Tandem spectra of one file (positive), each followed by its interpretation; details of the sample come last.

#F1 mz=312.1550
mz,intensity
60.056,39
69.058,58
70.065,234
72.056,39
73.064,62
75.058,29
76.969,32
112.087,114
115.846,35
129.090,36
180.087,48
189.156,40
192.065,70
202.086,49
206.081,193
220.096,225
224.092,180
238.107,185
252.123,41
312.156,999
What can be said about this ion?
Ranked ion formulas (unconfirmed): C14H22N3O5+ (81% of fragment height). If right, neutral C14H21N3O5, [M+H]+. Assuming C14H22N3O5+: fragment formulas: 252.123 C13H18NO4+, 238.107 C12H16NO4+, 224.092 C11H14NO4+, 220.096 C12H14NO3+, 206.081 C11H12NO3+, 202.086 C12H12NO2+, 192.065 C10H10NO3+, 180.087 C6H14NO5+, 112.087 C5H10N3+, 70.065 C4H8N+. Eluted at 0.5 min.

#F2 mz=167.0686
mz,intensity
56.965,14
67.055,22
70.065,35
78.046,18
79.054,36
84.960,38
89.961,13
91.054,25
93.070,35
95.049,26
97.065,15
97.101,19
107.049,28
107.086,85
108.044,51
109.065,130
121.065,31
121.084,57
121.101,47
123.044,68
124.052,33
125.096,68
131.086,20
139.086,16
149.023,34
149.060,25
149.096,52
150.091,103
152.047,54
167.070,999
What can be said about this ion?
Low-mass fragments fit 123.044 C7H7O2+, 121.065 C8H9O+, 109.065 C7H9O+, 108.044 C6H6NO+, 107.086 C8H11+, 107.049 C7H7O+, 97.065 C6H9O+, 95.049 C6H7O+, 93.070 C7H9+, 91.054 C7H7+, 79.054 C6H7+, 67.055 C5H7+. Often a marker: 91.054 (benzyl or tropylium); isomers are possible. Eluted at 0.6 min.

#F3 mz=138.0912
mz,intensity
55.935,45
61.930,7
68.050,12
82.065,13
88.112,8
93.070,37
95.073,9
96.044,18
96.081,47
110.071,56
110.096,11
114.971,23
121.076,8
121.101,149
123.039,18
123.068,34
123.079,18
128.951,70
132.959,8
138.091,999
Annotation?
Ion formula probably C8H12NO+. Eluted at 0.5 min.

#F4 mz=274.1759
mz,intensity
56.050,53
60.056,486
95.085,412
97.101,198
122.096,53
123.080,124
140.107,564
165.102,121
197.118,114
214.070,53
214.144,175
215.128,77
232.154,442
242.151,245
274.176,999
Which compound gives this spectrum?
C12H24N3O4+; most likely C12H23N3O4 as [M+H]+. No structure assigned. Confidence 0.80. Eluted at 0.5 min.
Annotated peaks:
  56.050: C3H6N+
  95.085: C7H11+
  97.101: C7H13+
  122.096: C8H12N+
  123.080: C8H11O+
  140.107: C8H14NO+
  165.102: C9H13N2O+
  197.118: C11H17O3+ loss of CH7N3O
  214.144: C11H20NO3+ loss of CH4N2O
  215.128: C11H19O4+ loss of CH5N3
  232.154: C11H22NO4+ loss of CH2N2
  274.176: precursor

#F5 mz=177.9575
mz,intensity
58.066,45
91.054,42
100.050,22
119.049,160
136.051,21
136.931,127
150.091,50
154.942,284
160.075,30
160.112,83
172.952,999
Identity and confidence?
Likely inorganic or metal-containing ion. This scan alone may not settle the call. Confidence 0.78. Eluted at 0.5 min.

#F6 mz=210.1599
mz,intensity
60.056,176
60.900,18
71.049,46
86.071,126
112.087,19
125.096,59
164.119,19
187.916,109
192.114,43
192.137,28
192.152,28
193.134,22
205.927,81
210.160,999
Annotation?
Ion formula probably C11H20N3O+. Confidence 0.66. Eluted at 0.6 min.
Annotated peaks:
  71.049: C4H7O+
  86.071: C3H8N3+
  112.087: C5H10N3+ loss of C6H10O
  125.096: C8H13O+ loss of C3H7N3
  164.119: C9H14N3+ loss of C2H6O
  193.134: C11H17N2O+ loss of NH3
  210.160: precursor

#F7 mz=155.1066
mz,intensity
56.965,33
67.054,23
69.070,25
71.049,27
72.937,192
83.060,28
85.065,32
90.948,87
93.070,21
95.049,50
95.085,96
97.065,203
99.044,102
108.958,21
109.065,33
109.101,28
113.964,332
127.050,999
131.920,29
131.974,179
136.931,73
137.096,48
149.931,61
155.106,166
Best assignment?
C9H15O2+; most likely C9H14O2 as [M+H]+. No structure assigned. Some main peaks are unassigned, so the spectrum may be mixed. Eluted at 0.6 min.

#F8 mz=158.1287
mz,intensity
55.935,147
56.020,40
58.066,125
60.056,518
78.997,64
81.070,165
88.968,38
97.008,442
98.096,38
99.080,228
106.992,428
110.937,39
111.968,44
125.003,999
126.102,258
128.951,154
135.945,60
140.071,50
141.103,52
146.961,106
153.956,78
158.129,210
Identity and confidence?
Ion formula probably C7H16N3O+. Eluted at 0.6 min.

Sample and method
Source given for the study: environmental samples
Acquired on: Q Exactive
Run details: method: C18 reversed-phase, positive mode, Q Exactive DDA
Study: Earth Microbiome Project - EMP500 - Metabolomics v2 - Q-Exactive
